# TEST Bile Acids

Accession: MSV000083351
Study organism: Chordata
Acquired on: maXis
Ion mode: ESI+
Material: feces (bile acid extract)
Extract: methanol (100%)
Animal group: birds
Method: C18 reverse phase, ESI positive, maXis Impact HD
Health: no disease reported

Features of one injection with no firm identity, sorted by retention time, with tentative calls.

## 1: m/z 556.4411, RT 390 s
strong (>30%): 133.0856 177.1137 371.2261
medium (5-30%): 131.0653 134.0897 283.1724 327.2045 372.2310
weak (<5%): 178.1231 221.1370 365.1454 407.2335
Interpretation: Best ion formula, uncertain: C28H62NO9+. The call may need more than this one scan.

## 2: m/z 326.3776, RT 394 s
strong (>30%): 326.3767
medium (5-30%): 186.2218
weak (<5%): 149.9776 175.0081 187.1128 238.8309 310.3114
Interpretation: Tentatively Didecyl-dimethylammonium, CCCCCCCCCC[N+](C)(C)CCCCCCCCCC or a related isomer (C22H48N, [M]+). Likely class: Organonitrogen compounds.
Possible structures for C22H48N [M]+ (probability): Didecyl-dimethylammonium, CCCCCCCCCC[N+](C)(C)CCCCCCCCCC, p=0.62; not listed, p=0.38
Peak assignments: 186.2218 = C12H28N+ (C10H20 lost); 326.3767 = C22H48N+ (precursor)

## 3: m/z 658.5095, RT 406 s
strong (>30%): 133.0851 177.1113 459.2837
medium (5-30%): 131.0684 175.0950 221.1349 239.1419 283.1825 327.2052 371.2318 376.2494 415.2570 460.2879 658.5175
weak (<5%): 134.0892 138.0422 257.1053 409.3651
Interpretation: Likely formula C33H68O11 ([M+NH4]+, ion C33H72NO11+). This scan alone may not settle the call.
Possible structures for C33H68O11 [M+NH4]+ (probability): C13-Alcohol-10-ethoxylate, CCCCCCCCCCCCCOCCOCCOCCOCCOCCOCCOCCOCCOCCOCCO, p=0.15; not listed, p=0.85
Peak assignments: 133.0851 = C6H13O3+; 177.1113 = C8H17O4+; 658.5175 = C33H72NO11+ (precursor)

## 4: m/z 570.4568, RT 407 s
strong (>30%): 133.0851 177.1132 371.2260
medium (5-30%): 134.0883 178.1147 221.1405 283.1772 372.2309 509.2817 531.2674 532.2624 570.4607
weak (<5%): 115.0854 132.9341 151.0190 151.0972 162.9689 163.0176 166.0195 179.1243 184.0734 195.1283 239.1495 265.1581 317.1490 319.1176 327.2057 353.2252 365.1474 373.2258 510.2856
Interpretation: Likely formula C29H60O9 ([M+NH4]+, ion C29H64NO9+). This scan alone may not settle the call.
Possible structures for C29H60O9 [M+NH4]+ (probability): CCCCCCCCCCCC(C)OCCOCCOCCOCCOCCOCCOCCOCCO, p=0.14; CCCCCCCCCCCCCOCCOCCOCCOCCOCCOCCOCCOCCO, p=0.04; not listed, p=0.82
Peak assignments: 133.0851 = C6H13O3+; 221.1405 = C13H19NO2+•; 239.1495 = C10H23O6+; 570.4607 = C29H64NO9+ (precursor)

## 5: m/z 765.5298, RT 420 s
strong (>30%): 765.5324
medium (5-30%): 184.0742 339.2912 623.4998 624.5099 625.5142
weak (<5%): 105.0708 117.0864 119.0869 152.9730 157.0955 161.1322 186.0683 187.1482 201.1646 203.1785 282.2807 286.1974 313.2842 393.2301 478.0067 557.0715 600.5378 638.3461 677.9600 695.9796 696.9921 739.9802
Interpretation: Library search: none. No confident formula. Losses from the precursor: C2H8NO4P to 624.5099. Low-mass fragments fit 161.1322 C12H17+.

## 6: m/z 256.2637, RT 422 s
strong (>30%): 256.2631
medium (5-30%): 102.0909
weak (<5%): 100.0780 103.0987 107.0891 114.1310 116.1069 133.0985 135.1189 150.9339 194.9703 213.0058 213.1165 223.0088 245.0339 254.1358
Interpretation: Best ion formula, uncertain: C16H34NO+.

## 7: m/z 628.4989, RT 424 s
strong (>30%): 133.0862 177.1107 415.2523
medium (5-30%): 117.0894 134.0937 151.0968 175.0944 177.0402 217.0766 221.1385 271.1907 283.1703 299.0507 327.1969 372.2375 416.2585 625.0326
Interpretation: Likely formula C32H66O10 ([M+NH4]+, ion C32H70NO10+). Likely class: Organooxygen compounds.
Possible structures for C32H66O10 [M+NH4]+ (probability): CCCCCCCCCCCCCCOCCOCCOCCOCCOCCOCCOCCOCCOCCO, p=0.51; not listed, p=0.49
Peak assignments: 133.0862 = C6H13O3+; 151.0968 = C6H15O4+; 177.0402 = C6H9O6+; 221.1385 = C10H21O5+; 271.1907 = C15H27O4+; 415.2523 = C18H39O10+

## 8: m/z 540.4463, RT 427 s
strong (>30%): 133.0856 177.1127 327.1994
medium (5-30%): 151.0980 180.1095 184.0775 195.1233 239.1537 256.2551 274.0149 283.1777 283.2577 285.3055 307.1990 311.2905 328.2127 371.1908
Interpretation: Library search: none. No confident formula. Low-mass fragments fit 151.0980 C7H11N4+, 133.0856 C6H13O3+.

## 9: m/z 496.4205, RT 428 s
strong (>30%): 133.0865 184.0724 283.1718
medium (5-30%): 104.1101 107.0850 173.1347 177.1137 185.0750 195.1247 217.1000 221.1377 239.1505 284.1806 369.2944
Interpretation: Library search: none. No confident formula. Low-mass fragments fit 133.0865 C6H13O3+, 107.0850 C8H11+.

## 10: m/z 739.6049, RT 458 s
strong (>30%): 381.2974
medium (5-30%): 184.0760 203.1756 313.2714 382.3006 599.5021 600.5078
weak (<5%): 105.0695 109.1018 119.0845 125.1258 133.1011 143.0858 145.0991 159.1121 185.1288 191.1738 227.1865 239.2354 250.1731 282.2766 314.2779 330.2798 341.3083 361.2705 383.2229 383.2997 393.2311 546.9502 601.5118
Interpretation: Ion formula C42H84NaO8+; adduct and structure open. This scan alone may not settle the call.
Peak assignments: 119.0845 = C9H11+; 381.2974 = C21H42NaO4+

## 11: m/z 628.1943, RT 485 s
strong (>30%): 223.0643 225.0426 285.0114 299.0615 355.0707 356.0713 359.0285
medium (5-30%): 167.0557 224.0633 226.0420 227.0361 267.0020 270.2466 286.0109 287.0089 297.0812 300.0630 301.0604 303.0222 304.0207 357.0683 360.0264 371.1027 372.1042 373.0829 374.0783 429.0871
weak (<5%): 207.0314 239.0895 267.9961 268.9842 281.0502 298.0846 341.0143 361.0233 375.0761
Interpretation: Reads as siloxane background ion.

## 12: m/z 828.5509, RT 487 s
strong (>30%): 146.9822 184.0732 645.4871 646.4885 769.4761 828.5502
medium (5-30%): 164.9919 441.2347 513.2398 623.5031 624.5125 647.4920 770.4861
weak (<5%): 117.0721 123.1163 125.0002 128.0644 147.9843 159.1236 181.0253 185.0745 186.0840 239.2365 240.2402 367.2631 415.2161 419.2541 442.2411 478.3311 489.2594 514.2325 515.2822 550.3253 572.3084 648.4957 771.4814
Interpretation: A weak lead: PC 38:6, C46H80NO8P, [M+Na]+.
Peak assignments: 146.9822 = C2H5NaO4P+; 164.9919 = C2H7NaO5P+; 769.4761 = C43H71NaO8P+ (C3H9N lost); 770.4861 = C43H72NaO8P+•; 828.5502 = C46H80NNaO8P+ (precursor)

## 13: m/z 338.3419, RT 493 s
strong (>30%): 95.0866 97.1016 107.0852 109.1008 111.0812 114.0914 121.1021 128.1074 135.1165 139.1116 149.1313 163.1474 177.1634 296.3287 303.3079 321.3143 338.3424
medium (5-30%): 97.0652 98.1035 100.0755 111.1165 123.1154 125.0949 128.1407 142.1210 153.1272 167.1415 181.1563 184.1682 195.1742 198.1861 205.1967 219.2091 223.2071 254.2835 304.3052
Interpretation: Ion formula C22H44NO+; adduct and structure open.
Peak assignments: 97.0652 = C6H9O+; 97.1016 = C7H13+; 100.0755 = C5H10NO+; 107.0852 = C8H11+; 109.1008 = C8H13+; 111.0812 = C7H11O+; 111.1165 = C8H15+; 114.0914 = C6H12NO+; 121.1021 = C9H13+; 128.1074 = C7H14NO+; 135.1165 = C10H15+; 139.1116 = C9H15O+ (C13H29N lost); 153.1272 = C10H17O+ (C12H27N lost); 163.1474 = C12H19+ (C10H25NO lost); 177.1634 = C13H21+ (C9H23NO lost); 195.1742 = C13H23O+ (C9H21N lost); 198.1861 = C12H24NO+ (C10H20 lost); 254.2835 = C17H36N+ (C5H8O lost); 321.3143 = C22H41O+ (NH3 lost); 338.3424 = C22H44NO+ (precursor)

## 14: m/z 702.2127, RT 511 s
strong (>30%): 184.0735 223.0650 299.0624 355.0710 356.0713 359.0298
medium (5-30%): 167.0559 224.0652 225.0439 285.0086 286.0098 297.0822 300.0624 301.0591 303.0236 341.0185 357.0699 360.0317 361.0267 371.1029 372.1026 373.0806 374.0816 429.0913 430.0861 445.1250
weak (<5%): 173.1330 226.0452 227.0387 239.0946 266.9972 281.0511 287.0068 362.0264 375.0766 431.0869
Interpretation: Reads as siloxane background ion.

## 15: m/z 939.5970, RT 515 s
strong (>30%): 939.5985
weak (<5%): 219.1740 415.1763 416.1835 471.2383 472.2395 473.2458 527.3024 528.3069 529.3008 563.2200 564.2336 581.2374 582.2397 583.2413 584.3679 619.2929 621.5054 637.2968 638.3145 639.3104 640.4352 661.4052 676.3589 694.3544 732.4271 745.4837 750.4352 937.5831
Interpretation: Best ion formula, uncertain: C56H84NaO10+.
Possible structures for C56H84O10 [M+Na]+ (probability): CC(C)(C)c1cc(CCC(=O)OCC(CO)(COC(=O)CCc2cc(C(C)(C)C)c(O)c(C(C)(C)C)c2)COC(=O)CCc2cc(C(C)(C)C)c(O)c(C(C)(C)C)c2)cc(C(C)(C)C)c1O, p=0.38; not listed, p=0.62
Peak assignments: 219.1740 = C15H23O+; 415.1763 = C23H27O7+; 416.1835 = C23H28O7+•; 471.2383 = C27H35O7+; 472.2395 = C34H32O2+•; 529.3008 = C27H45O10+; 584.3679 = C33H53NaO7+•; 621.5054 = C36H70NaO6+; 637.2968 = C34H46NaO10+; 640.4352 = C39H60O7+•; 661.4052 = C39H58NaO7+; 745.4837 = C41H70NaO10+ (C15H14 lost); 750.4352 = C44H62O10+•; 939.5985 = C56H84NaO10+ (precursor)

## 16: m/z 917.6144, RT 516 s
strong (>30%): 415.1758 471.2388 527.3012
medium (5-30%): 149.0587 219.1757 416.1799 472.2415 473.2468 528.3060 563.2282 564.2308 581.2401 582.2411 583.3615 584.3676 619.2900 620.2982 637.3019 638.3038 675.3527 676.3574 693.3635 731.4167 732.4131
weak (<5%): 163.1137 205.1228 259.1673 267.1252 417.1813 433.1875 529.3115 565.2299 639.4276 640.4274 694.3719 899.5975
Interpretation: [M+H]+ of C56H84O10; best candidate, uncertain: CC(C)(C)c1cc(CCC(=O)OCC(CO)(COC(=O)CCc2cc(C(C)(C)C)c(O)c(C(C)(C)C)c2)COC(=O)CCc2cc(C(C)(C)C)c(O)c(C(C)(C)C)c2)cc(C(C)(C)C)c1O. This scan alone may not settle the call.
Possible structures for C56H84O10 [M+H]+ (probability): CC(C)(C)c1cc(CCC(=O)OCC(CO)(COC(=O)CCc2cc(C(C)(C)C)c(O)c(C(C)(C)C)c2)COC(=O)CCc2cc(C(C)(C)C)c(O)c(C(C)(C)C)c2)cc(C(C)(C)C)c1O, p=0.60; not listed, p=0.40
Peak assignments: 149.0587 = C9H9O2+; 415.1758 = C23H27O7+; 471.2388 = C27H35O7+; 527.3012 = C31H43O7+; 563.2282 = C32H35O9+; 583.3615 = C35H51O7+; 619.2900 = C36H43O9+; 637.3019 = C36H45O10+; 675.3527 = C40H51O9+; 693.3635 = C40H53O10+; 731.4167 = C44H59O9+ (C12H26O lost)
